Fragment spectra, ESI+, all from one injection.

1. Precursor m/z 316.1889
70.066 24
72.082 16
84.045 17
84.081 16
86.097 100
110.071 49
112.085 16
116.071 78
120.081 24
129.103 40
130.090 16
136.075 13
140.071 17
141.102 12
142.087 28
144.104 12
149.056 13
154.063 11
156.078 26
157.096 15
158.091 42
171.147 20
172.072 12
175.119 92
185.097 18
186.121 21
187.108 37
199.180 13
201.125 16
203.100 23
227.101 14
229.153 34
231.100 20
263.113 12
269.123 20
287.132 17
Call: Tentative formulas, best first: C19H26NO3+, score 0.30. Fragments with one fitting formula: 142.087 C7H12NO2+, 140.071 C7H10NO2+, 116.071 C5H10NO2+, 86.097 C5H12N+, 84.081 C5H10N+, 84.045 C4H6NO+. Often a marker: 86.097 (leucine or isoleucine immonium), 84.081 (lysine or pipecolate immonium), 84.045 (glutamate or glutamine fragment); isomers are possible. Observed at 1.1 min.

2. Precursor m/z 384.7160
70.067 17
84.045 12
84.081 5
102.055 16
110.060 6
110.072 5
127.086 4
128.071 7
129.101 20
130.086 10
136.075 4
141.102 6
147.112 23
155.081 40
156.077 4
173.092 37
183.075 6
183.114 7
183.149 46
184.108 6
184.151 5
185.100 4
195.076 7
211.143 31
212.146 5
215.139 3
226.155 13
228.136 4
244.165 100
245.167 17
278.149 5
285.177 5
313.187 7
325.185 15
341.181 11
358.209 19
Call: Fragments with one fitting formula: 147.112 C6H15N2O2+, 128.071 C6H10NO2+, 110.060 C6H8NO+, 102.055 C4H8NO2+, 84.081 C5H10N+, 84.045 C4H6NO+. Observed at 1.2 min.

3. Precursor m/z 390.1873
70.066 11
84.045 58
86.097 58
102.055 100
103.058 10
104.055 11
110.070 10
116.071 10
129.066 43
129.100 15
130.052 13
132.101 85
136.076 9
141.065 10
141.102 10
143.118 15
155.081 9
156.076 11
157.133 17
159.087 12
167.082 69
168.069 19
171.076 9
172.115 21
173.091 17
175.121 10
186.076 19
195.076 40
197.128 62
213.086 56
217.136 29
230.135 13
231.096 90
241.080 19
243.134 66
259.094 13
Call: [M+H]+ of C16H27N3O8; a weak lead is Glu-Glu-Ile, CCC(C)C(NC(=O)C(CCC(=O)O)NC(=O)C(N)CCC(=O)O)C(=O)O or something close to it. Observed at 1.2 min.
Candidates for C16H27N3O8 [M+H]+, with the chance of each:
Glu-Glu-Leu, CC(C)CC(NC(=O)C(CCC(=O)O)NC(=O)C(N)CCC(=O)O)C(=O)O (30%)
Glu-Glu-Ile, CCC(C)C(NC(=O)C(CCC(=O)O)NC(=O)C(N)CCC(=O)O)C(=O)O (8%)
not listed (62%)
Assigned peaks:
m/z 243.134 C11H19N2O4+
m/z 241.080 C10H13N2O5+
m/z 231.096 C9H15N2O5+
m/z 213.086 C9H13N2O4+
m/z 197.128 C10H17N2O2+
m/z 195.076 C9H11N2O3+
m/z 186.076 C8H12NO4+
m/z 173.091 C7H13N2O3+
m/z 171.076 C7H11N2O3+
m/z 167.082 C8H11N2O2+
m/z 157.133 C8H17N2O+
m/z 156.076 C6H10N3O2+
m/z 155.081 C7H11N2O2+
m/z 143.118 C7H15N2O+
m/z 141.102 C7H13N2O+
m/z 141.065 C6H9N2O2+
m/z 132.101 C6H14NO2+
m/z 130.052 C8H6N2+•
m/z 129.066 C5H9N2O2+
m/z 116.071 C5H10NO2+
m/z 110.070 C5H8N3+
m/z 102.055 C4H8NO2+
m/z 86.097 C5H12N+

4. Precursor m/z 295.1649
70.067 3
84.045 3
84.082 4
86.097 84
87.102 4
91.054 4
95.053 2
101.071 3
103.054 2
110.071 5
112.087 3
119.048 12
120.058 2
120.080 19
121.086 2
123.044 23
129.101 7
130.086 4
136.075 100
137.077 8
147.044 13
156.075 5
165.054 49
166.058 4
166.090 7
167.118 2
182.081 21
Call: [M+H]+ of C15H22N2O4; a weak lead is H-Leu-Tyr-OH, CC(C)CC(N)C(=O)NC(Cc1ccc(O)cc1)C(=O)O or something close to it. Class: Carboxylic acids and derivatives. Observed at 1.2 min.
Candidates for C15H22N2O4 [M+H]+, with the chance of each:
H-Leu-Tyr-OH, CC(C)CC(N)C(=O)NC(Cc1ccc(O)cc1)C(=O)O (57%)
Ile-Tyr, CCC(C)C(N)C(=O)NC(Cc1ccc(O)cc1)C(=O)O (9%)
not listed (34%)
Assigned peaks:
m/z 182.081 C9H12NO3+
m/z 165.054 C9H9O3+
m/z 147.044 C9H7O2+
m/z 136.075 C8H10NO+
m/z 123.044 C7H7O2+
m/z 119.048 C8H7O+
m/z 86.097 C5H12N+

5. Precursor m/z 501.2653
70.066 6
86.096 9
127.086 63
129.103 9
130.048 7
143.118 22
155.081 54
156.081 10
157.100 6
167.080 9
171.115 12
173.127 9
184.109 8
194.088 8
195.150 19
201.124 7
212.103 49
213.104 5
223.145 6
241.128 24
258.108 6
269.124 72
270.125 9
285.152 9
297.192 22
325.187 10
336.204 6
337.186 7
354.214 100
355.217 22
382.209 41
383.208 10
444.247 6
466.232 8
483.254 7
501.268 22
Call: Tentative composition C21H37N6O8+. This spectrum alone may not be enough to confirm it. Observed at 1.3 min.
Assigned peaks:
m/z 501.268 C21H37N6O8+ (precursor)
m/z 483.254 C21H35N6O7+ (H2O lost)
m/z 444.247 C19H34N5O7+ (C2H3NO lost)
m/z 325.187 C15H25N4O4+
m/z 297.192 C14H25N4O3+
m/z 258.108 C10H16N3O5+
m/z 212.103 C9H14N3O3+
m/z 201.124 C9H17N2O3+
m/z 195.150 C11H19N2O+
m/z 173.127 C8H17N2O2+
m/z 157.100 C12H13+
m/z 155.081 C7H11N2O2+
m/z 143.118 C7H15N2O+
m/z 127.086 C6H11N2O+
m/z 86.096 C5H12N+
m/z 70.066 C4H8N+

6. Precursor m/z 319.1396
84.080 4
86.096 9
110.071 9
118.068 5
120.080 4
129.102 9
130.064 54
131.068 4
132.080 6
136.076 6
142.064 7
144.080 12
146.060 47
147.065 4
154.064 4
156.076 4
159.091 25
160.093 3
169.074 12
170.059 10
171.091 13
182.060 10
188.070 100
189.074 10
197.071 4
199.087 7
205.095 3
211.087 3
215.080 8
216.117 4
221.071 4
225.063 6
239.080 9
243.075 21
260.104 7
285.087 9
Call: [M+H]+ of C15H18N4O4; probably Asn-Trp, NC(=O)CC(N)C(=O)NC(Cc1c[nH]c2ccccc12)C(=O)O or a near isomer. Class: Carboxylic acids and derivatives. Observed at 1.5 min.
Candidates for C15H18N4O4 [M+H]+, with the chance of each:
Asn-Trp, NC(=O)CC(N)C(=O)NC(Cc1c[nH]c2ccccc12)C(=O)O (74%)
not listed (26%)
Assigned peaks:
m/z 243.075 C13H11N2O3+ (C2H8N2O lost)
m/z 239.080 C14H11N2O2+ (CH8N2O2 lost)
m/z 221.071 C14H9N2O+ (CH10N2O3 lost)
m/z 215.080 C12H11N2O2+
m/z 199.087 C12H11N2O+
m/z 188.070 C11H10NO2+
m/z 182.060 C12H8NO+
m/z 171.091 C11H11N2+
m/z 170.059 C11H8NO+
m/z 169.074 C8H11NO3+•
m/z 159.091 C10H11N2+
m/z 154.064 C11H8N+
m/z 146.060 C9H8NO+
m/z 144.080 C10H10N+
m/z 136.076 C8H10NO+
m/z 132.080 C9H10N+
m/z 130.064 C9H8N+
m/z 110.071 C5H8N3+
m/z 86.096 C5H12N+
m/z 84.080 C5H10N+

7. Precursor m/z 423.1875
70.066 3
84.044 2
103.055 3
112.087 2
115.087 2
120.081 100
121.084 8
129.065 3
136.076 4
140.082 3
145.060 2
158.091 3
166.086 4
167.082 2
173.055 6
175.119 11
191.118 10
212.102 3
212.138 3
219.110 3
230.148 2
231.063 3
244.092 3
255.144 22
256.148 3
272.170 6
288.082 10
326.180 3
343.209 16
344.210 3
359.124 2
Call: Fragments with one fitting formula: 173.055 C6H9N2O4+. Observed at 1.5 min.

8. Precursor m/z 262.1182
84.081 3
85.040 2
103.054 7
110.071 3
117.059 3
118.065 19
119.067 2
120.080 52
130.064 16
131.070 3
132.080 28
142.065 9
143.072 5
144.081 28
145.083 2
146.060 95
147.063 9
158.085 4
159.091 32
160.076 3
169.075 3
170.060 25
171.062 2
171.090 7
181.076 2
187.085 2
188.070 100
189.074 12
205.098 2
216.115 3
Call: [M+H]+ of C13H15N3O3; probably Glycyl-tryptophan, NCC(=O)NC(Cc1c[nH]c2ccccc12)C(=O)O or a near isomer. Class: Carboxylic acids and derivatives. Observed at 1.5 min.
Candidates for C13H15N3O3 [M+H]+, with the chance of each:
Glycyl-tryptophan, NCC(=O)NC(Cc1c[nH]c2ccccc12)C(=O)O (71%)
not listed (29%)
Assigned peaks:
m/z 188.070 C11H10NO2+ (C2H6N2O lost)
m/z 171.090 C11H11N2+ (C2H5NO3 lost)
m/z 170.060 C11H8NO+ (C2H8N2O2 lost)
m/z 159.091 C10H11N2+
m/z 146.060 C9H8NO+
m/z 144.081 C10H10N+
m/z 142.065 C10H8N+
m/z 132.080 C9H10N+
m/z 130.064 C9H8N+
m/z 118.065 C8H8N+
m/z 103.054 C8H7+

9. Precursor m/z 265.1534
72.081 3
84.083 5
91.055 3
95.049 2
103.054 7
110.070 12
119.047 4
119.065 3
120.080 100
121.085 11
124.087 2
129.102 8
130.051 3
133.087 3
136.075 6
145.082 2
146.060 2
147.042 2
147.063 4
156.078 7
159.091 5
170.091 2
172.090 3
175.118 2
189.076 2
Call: [M+H]+ of C14H20N2O3; probably Phenylalanylvaline, CC(C)C(NC(=O)C(N)Cc1ccccc1)C(=O)O or a near isomer. Class: Carboxylic acids and derivatives. Observed at 1.6 min.
Candidates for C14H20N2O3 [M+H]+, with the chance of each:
Phenylalanylvaline, CC(C)C(NC(=O)C(N)Cc1ccccc1)C(=O)O (87%)
not listed (13%)
Assigned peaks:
m/z 159.091 C10H11N2+
m/z 136.075 C8H10NO+
m/z 103.054 C8H7+

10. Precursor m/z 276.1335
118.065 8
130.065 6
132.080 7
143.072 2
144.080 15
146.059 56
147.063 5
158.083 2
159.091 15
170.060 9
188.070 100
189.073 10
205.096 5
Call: [M+H]+ of C14H17N3O3; probably Alanyl-tryptophan, CC(N)C(=O)NC(Cc1c[nH]c2ccccc12)C(=O)O or a near isomer. Class: Carboxylic acids and derivatives. Observed at 1.6 min.
Candidates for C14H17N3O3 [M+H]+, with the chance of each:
Alanyl-tryptophan, CC(N)C(=O)NC(Cc1c[nH]c2ccccc12)C(=O)O (71%)
not listed (29%)
Assigned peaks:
m/z 205.096 C11H13N2O2+ (C3H5NO lost)
m/z 188.070 C11H10NO2+ (C3H8N2O lost)
m/z 170.060 C11H8NO+
m/z 159.091 C10H11N2+
m/z 146.059 C9H8NO+
m/z 144.080 C10H10N+
m/z 132.080 C9H10N+
m/z 130.065 C9H8N+
m/z 118.065 C8H8N+

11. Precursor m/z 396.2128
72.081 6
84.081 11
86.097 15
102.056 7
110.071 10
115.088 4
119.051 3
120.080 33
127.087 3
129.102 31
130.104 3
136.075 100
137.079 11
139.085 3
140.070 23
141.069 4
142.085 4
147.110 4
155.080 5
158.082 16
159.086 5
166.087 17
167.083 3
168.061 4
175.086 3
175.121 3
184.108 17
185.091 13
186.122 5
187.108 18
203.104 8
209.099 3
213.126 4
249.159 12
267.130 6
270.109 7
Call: Tentative composition C19H30N3O6+. Observed at 1.6 min.
Candidates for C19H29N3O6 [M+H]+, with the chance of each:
Tyr-Leu-Thr, CC(C)CC(NC(=O)C(N)Cc1ccc(O)cc1)C(=O)NC(C(=O)O)C(C)O (23%)
Leu-Tyr-Thr, CC(C)CC(N)C(=O)NC(Cc1ccc(O)cc1)C(=O)NC(C(=O)O)C(C)O (6%)
Tyr-Thr-Leu, CC(C)CC(NC(=O)C(NC(=O)C(N)Cc1ccc(O)cc1)C(C)O)C(=O)O (6%)
Tyr-Ile-Thr, CCC(C)C(NC(=O)C(N)Cc1ccc(O)cc1)C(=O)NC(C(=O)O)C(C)O (4%)
Ile-Tyr-Thr, CCC(C)C(N)C(=O)NC(Cc1ccc(O)cc1)C(=O)NC(C(=O)O)C(C)O (3%)
not listed (58%)
Assigned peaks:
m/z 249.159 C14H21N2O2+
m/z 187.108 C8H15N2O3+
m/z 186.122 C8H16N3O2+
m/z 185.091 C8H13N2O3+
m/z 184.108 C8H14N3O2+
m/z 166.087 C9H12NO2+
m/z 155.080 C7H11N2O2+
m/z 142.085 C7H12NO2+
m/z 140.070 C7H10NO2+
m/z 136.075 C8H10NO+
m/z 110.071 C5H8N3+
m/z 84.081 C5H10N+
m/z 72.081 C4H10N+

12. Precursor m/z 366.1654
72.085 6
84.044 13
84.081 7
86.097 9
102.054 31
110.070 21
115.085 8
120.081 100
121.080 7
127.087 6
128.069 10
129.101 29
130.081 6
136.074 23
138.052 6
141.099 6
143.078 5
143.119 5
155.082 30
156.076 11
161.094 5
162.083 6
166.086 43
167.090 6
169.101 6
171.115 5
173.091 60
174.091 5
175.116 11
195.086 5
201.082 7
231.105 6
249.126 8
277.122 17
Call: [M+H]+ of C17H23N3O6; a weak lead is Glu-Ala-Phe, CC(NC(=O)C(N)CCC(=O)O)C(=O)NC(Cc1ccccc1)C(=O)O or something close to it. Observed at 1.7 min.
Candidates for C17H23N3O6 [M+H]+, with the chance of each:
Glu-Ala-Phe, CC(NC(=O)C(N)CCC(=O)O)C(=O)NC(Cc1ccccc1)C(=O)O (19%)
Ala-Glu-Phe, CC(N)C(=O)NC(CCC(=O)O)C(=O)NC(Cc1ccccc1)C(=O)O (9%)
not listed (72%)
Assigned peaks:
m/z 277.122 C17H15N3O+•
m/z 195.086 C7H15O6+
m/z 174.091 C11H12NO+
m/z 173.091 C7H13N2O3+
m/z 169.101 C13H13+
m/z 166.086 C9H12NO2+
m/z 156.076 C6H10N3O2+
m/z 136.074 C8H10NO+
m/z 128.069 C6H10NO2+
m/z 127.087 C6H11N2O+
m/z 115.085 C5H11N2O+
m/z 110.070 C5H8N3+
m/z 102.054 C4H8NO2+
m/z 86.097 C5H12N+
m/z 84.081 C5H10N+
m/z 84.044 C4H6NO+

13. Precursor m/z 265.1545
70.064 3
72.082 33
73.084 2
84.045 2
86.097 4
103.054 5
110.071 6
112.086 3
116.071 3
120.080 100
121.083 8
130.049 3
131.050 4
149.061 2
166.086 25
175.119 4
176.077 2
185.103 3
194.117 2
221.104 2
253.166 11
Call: Likely formula C14H20N2O3 ([M+H]+, ion C14H21N2O3+). Class: Carboxylic acids and derivatives. Observed at 2.0 min.
Candidates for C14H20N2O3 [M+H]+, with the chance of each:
Valylphenylalanine, CC(C)C(N)C(=O)NC(Cc1ccccc1)C(=O)O (10%)
not listed (90%)
Assigned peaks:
m/z 166.086 C9H12NO2+ (C5H9NO lost)
m/z 103.054 C8H7+

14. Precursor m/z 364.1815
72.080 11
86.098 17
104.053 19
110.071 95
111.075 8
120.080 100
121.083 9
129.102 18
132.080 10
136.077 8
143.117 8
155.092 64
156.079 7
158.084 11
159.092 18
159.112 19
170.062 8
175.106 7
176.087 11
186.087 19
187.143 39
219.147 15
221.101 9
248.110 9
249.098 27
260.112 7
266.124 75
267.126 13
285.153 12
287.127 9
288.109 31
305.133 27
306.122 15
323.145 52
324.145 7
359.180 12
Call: Tentative formulas, best first: C13H26N5O7+, score 0.09. Fragments with one fitting formula: 155.092 C6H11N4O+, 132.080 C9H10N+, 110.071 C5H8N3+, 72.080 C4H10N+. Often a marker: 110.071 (histidine immonium); isomers are possible. Observed at 2.1 min.

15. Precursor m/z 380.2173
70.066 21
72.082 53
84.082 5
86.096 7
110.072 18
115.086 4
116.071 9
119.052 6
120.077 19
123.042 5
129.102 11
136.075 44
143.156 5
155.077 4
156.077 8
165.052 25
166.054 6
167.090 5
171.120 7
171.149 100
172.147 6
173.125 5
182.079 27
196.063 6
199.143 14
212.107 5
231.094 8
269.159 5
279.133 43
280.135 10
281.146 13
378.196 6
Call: [M+H]+ of C19H29N3O5; a weak lead is Val-Val-Tyr, CC(C)C(N)C(=O)NC(C(=O)NC(Cc1ccc(O)cc1)C(=O)O)C(C)C or something close to it. Class: Polypeptides. Observed at 2.1 min.
Candidates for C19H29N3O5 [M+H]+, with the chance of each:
Val-Val-Tyr, CC(C)C(N)C(=O)NC(C(=O)NC(Cc1ccc(O)cc1)C(=O)O)C(C)C (66%)
not listed (34%)
Assigned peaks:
m/z 279.133 C14H19N2O4+
m/z 199.143 C10H19N2O2+
m/z 182.079 C9H12NO3+
m/z 171.149 C9H19N2O+
m/z 167.090 C6H15O5+
m/z 165.052 C7H7N3O2+•
m/z 156.077 C6H10N3O2+
m/z 136.075 C8H10NO+
m/z 116.071 C5H10NO2+
m/z 115.086 C5H11N2O+
m/z 110.072 C5H8N3+
m/z 86.096 C5H12N+

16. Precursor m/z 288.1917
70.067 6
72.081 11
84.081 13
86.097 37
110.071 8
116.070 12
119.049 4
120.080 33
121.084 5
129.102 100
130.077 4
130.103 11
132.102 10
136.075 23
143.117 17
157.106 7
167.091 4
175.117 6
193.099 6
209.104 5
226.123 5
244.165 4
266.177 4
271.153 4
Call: Likely formula C13H25N3O4 ([M+H]+, ion C13H26N3O4+). Observed at 2.1 min.
Candidates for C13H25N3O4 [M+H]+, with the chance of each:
Gly-Val-Ile, CCC(C)C(NC(=O)C(NC(=O)CN)C(C)C)C(=O)O (9%)
Gly-Val-Leu, CC(C)CC(NC(=O)C(NC(=O)CN)C(C)C)C(=O)O (7%)
not listed (84%)
Assigned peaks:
m/z 143.117 C7H15N2O+
m/z 136.075 C8H10NO+
m/z 132.102 C6H14NO2+
m/z 116.070 C5H10NO2+
m/z 110.071 C5H8N3+
m/z 86.097 C5H12N+
m/z 84.081 C5H10N+
m/z 72.081 C4H10N+

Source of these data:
Source given for the study: food metagenome
Instrument: maXis
Material: food and beverage
Extract: ethanol
Method: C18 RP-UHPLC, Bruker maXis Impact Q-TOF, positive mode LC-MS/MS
Data set: Global Foodomics dataset 3500
